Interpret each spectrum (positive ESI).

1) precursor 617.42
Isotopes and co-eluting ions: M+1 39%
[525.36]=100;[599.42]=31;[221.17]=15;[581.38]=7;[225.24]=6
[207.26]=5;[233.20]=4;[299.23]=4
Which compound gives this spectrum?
Best ion formula, uncertain: C40H57O5+. This spectrum alone may not be enough to confirm it. (p = 0.62). tR 2151 s. Energy setting: 35.
Ranked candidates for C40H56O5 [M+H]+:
  Fucoxanthinol, CC(C=C=C1C(C)(C)CC(O)CC1(C)O)=CC=CC(C)=CC=CC=C(C)C=CC=C(C)C(=O)CC12OC1(C)CC(O)CC2(C)C (16%)
  CC(C=CC=C(C#CC1C(C)=CC(O)CC1(C)C)CO)=CC=CC=C(C)C=CC=C(C)C(=O)CC1C(C)(C)CC(O)CC1(C)O (6%)
  Allenicmytiloxanthin, CC(C=C=C1C(C)(C)CC(O)CC1(C)O)=CC=CC(C)=CC=CC=C(C)C=CC=C(C)C(O)=CC(=O)C1(C)CC(O)CC1(C)C (3%)
  not listed (75%)

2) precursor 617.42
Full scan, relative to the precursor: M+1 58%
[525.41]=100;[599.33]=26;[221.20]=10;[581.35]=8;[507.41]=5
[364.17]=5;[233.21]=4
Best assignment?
Best ion formula, uncertain: C40H57O5+. This spectrum alone may not be enough to confirm it. (p = 0.59). tR 2155 s. Energy setting: 35.
Ranked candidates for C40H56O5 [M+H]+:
  Fucoxanthinol, CC(C=C=C1C(C)(C)CC(O)CC1(C)O)=CC=CC(C)=CC=CC=C(C)C=CC=C(C)C(=O)CC12OC1(C)CC(O)CC2(C)C (16%)
  CC(C=CC=C(C#CC1C(C)=CC(O)CC1(C)C)CO)=CC=CC=C(C)C=CC=C(C)C(=O)CC1C(C)(C)CC(O)CC1(C)O (6%)
  Allenicmytiloxanthin, CC(C=C=C1C(C)(C)CC(O)CC1(C)O)=CC=CC(C)=CC=CC=C(C)C=CC=C(C)C(O)=CC(=O)C1(C)CC(O)CC1(C)C (3%)
  not listed (75%)

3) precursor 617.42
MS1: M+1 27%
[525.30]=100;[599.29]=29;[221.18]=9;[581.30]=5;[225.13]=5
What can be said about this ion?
Best ion formula, uncertain: C40H57O5+. This spectrum alone may not be enough to confirm it. tR 2170 s. Energy setting: 35.

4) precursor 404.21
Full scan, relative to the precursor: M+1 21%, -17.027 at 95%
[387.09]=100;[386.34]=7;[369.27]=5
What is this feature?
Best ion formula, uncertain: C22H30NO6+. This spectrum alone may not be enough to confirm it. tR 2175 s. Energy setting: 35.

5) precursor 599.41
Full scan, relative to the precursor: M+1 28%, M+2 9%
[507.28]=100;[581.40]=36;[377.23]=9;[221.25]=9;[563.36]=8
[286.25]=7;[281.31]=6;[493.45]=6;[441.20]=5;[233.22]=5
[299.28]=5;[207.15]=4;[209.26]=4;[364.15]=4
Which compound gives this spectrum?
Best ion formula, uncertain: C40H55O4+. This spectrum alone may not be enough to confirm it. tR 2218 s. Energy setting: 35.

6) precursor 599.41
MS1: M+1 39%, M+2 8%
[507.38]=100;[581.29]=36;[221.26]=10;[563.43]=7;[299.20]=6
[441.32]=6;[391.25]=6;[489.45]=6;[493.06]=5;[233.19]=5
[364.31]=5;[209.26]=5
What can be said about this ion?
Best ion formula, uncertain: C40H55O4+. This spectrum alone may not be enough to confirm it. (p = 0.79). tR 2220 s. Energy setting: 35.

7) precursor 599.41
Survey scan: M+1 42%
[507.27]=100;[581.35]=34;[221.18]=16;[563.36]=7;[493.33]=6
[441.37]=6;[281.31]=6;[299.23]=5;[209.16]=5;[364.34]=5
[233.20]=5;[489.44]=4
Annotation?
Best ion formula, uncertain: C40H55O4+. This spectrum alone may not be enough to confirm it. tR 2222 s. Energy setting: 35.

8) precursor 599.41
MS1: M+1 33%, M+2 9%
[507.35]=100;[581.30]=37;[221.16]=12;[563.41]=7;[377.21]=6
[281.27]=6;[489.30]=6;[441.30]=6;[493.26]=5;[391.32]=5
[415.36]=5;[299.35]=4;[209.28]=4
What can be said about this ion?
Best ion formula, uncertain: C40H55O4+. This spectrum alone may not be enough to confirm it. (p = 0.79). tR 2225 s. Energy setting: 35.

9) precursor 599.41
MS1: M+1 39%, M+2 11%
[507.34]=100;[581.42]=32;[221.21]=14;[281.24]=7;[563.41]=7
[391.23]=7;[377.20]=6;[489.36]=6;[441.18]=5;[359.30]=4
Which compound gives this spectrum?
Best ion formula, uncertain: C40H55O4+. This spectrum alone may not be enough to confirm it. tR 2227 s. Energy setting: 35.

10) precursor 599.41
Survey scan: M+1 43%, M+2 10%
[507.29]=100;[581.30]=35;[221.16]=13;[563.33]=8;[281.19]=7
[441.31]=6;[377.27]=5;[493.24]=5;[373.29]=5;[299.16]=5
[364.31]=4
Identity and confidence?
Best ion formula, uncertain: C40H55O4+. This spectrum alone may not be enough to confirm it. tR 2228 s. Energy setting: 35.

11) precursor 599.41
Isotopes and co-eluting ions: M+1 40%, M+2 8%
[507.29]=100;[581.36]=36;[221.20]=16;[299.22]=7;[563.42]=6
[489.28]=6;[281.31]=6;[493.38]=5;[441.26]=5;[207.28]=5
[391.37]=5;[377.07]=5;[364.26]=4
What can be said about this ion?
Best ion formula, uncertain: C40H55O4+. This spectrum alone may not be enough to confirm it. tR 2230 s. Energy setting: 35.

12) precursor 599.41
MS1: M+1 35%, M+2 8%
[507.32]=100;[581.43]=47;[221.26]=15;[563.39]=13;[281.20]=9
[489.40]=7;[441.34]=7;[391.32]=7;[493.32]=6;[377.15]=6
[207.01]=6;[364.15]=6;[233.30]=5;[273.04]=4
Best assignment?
Best ion formula, uncertain: C40H55O4+. This spectrum alone may not be enough to confirm it. tR 2232 s. Energy setting: 35.

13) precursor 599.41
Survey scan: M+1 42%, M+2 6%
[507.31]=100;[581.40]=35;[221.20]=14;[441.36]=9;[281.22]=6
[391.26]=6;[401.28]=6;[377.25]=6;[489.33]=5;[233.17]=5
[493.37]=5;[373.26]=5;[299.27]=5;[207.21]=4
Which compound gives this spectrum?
Best ion formula, uncertain: C40H55O4+. This spectrum alone may not be enough to confirm it. tR 2234 s. Energy setting: 35.

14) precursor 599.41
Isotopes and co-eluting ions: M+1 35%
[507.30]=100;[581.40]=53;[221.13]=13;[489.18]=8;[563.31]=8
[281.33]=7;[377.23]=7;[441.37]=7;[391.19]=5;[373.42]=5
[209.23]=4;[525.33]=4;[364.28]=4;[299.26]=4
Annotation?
Best ion formula, uncertain: C40H55O4+. This spectrum alone may not be enough to confirm it. tR 2236 s. Energy setting: 35.

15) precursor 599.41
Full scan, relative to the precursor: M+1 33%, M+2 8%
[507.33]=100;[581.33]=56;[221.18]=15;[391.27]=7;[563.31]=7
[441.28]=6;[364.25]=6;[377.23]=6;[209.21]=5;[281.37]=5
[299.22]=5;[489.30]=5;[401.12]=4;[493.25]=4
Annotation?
Best ion formula, uncertain: C40H55O4+. This spectrum alone may not be enough to confirm it. tR 2238 s. Energy setting: 35.

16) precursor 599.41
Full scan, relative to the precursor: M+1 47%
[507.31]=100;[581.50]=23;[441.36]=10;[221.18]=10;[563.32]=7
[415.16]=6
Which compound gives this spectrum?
Best ion formula, uncertain: C40H55O4+. This spectrum alone may not be enough to confirm it. tR 2286 s. Energy setting: 35.

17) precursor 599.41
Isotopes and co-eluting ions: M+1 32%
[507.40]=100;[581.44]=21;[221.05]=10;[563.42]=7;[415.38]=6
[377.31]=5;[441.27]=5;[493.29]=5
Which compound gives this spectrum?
Best ion formula, uncertain: C40H55O4+. This spectrum alone may not be enough to confirm it. tR 2287 s. Energy setting: 35.

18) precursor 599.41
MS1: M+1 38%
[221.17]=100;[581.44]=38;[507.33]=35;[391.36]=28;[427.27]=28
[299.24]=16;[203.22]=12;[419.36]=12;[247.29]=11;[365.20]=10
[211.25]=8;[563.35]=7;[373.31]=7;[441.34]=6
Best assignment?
Best ion formula, uncertain: C40H55O4+. This spectrum alone may not be enough to confirm it. tR 2373 s. Energy setting: 35.

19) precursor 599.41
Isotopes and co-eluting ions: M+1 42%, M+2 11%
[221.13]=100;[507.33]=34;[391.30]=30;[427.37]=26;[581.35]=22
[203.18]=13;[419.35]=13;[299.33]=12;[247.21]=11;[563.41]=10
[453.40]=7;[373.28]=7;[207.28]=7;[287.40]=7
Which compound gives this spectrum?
Best ion formula, uncertain: C40H55O4+. This spectrum alone may not be enough to confirm it. tR 2375 s. Energy setting: 35.

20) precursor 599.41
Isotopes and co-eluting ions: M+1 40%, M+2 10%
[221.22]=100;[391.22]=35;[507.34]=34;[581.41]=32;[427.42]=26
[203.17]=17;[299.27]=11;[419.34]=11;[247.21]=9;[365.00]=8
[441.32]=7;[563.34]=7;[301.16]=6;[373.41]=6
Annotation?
Best ion formula, uncertain: C40H55O4+. This spectrum alone may not be enough to confirm it. tR 2377 s. Energy setting: 35.

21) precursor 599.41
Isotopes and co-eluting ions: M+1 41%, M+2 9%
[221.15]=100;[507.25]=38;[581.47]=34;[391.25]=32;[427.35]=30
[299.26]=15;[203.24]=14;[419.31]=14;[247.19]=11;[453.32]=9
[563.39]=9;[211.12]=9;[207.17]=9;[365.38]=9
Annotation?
Best ion formula, uncertain: C40H55O4+. This spectrum alone may not be enough to confirm it. tR 2381 s. Energy setting: 35.

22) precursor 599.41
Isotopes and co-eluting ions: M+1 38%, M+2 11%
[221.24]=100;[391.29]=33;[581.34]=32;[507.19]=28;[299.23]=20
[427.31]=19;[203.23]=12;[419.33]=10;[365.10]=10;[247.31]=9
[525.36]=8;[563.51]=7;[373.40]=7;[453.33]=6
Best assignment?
Best ion formula, uncertain: C40H55O4+. This spectrum alone may not be enough to confirm it. tR 2383 s. Energy setting: 35.

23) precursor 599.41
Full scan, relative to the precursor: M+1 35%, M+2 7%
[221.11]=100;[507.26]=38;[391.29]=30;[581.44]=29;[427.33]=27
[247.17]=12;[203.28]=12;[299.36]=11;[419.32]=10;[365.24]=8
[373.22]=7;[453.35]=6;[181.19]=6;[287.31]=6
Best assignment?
Best ion formula, uncertain: C40H55O4+. This spectrum alone may not be enough to confirm it. tR 2385 s. Energy setting: 35.

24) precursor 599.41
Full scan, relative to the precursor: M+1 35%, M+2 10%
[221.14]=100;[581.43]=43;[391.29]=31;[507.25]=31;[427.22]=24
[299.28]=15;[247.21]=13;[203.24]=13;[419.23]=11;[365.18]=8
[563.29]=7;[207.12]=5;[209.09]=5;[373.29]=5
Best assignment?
Best ion formula, uncertain: C40H55O4+. This spectrum alone may not be enough to confirm it. tR 2386 s. Energy setting: 35.

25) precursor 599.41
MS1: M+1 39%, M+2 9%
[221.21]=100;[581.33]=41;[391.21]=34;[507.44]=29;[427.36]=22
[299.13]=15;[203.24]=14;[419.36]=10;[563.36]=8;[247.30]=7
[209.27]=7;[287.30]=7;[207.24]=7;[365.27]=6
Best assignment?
Best ion formula, uncertain: C40H55O4+. This spectrum alone may not be enough to confirm it. tR 2388 s. Energy setting: 35.

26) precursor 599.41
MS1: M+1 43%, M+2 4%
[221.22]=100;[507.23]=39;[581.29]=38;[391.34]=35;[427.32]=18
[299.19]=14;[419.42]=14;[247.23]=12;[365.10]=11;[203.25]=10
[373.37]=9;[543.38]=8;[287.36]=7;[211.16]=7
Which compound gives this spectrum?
Best ion formula, uncertain: C40H55O4+. This spectrum alone may not be enough to confirm it. tR 2390 s. Energy setting: 35.

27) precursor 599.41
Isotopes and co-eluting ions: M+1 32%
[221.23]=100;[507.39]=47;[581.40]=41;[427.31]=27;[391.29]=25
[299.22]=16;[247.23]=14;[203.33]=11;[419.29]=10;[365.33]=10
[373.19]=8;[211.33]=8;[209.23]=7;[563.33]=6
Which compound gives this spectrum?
Best ion formula, uncertain: C40H55O4+. This spectrum alone may not be enough to confirm it. tR 2392 s. Energy setting: 35.

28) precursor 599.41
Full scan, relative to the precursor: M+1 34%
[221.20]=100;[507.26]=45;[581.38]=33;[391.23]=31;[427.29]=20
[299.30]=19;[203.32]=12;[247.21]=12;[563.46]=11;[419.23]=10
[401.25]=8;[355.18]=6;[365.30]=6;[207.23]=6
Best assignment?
Best ion formula, uncertain: C40H55O4+. This spectrum alone may not be enough to confirm it. tR 2395 s. Energy setting: 35.

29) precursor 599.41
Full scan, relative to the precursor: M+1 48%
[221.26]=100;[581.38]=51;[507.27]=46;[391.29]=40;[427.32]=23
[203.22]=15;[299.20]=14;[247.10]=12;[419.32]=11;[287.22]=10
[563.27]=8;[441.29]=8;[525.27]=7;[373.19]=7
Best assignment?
Best ion formula, uncertain: C40H55O4+. This spectrum alone may not be enough to confirm it. tR 2398 s. Energy setting: 35.
